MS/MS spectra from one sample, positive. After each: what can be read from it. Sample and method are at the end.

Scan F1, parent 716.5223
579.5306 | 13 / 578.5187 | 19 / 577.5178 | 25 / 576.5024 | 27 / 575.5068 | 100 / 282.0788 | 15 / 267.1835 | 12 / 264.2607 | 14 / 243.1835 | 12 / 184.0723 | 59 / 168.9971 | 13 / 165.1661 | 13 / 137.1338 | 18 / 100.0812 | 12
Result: Ion formula C39H75NO8P+; adduct and structure open. RT = 8.4 min

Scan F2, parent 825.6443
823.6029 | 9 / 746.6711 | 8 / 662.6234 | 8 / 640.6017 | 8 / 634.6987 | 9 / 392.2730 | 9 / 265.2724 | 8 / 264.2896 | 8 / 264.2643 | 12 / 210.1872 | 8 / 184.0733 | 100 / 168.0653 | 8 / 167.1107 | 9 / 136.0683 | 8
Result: Peaks explained: 640.6017 C43H78NO2+, 168.0653 C8H10NO3+. Tentatively the lipid SM 42:4;O3 (C47H89N2O7P, [M+H]+). Confidence 0.58. RT = 8.2 min

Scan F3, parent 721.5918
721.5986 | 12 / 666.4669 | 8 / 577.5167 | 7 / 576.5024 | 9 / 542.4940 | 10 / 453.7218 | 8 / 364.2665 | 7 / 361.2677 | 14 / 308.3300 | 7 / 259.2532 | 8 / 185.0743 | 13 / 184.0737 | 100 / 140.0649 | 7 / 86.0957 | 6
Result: Tentatively the lipid PC O-32:0 (C40H82NO7P, [M+H]+). The selected precursor is its M+1 isotope peak. Confidence 0.65. RT = 8.7 min

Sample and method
Organism listed for the study: Homo sapiens
MS platform: maXis
Preparation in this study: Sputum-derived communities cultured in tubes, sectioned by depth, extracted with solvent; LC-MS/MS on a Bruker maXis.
Material: sputum culture section
Treatment: tobramycin
Dataset: 3D WinCF Tubes
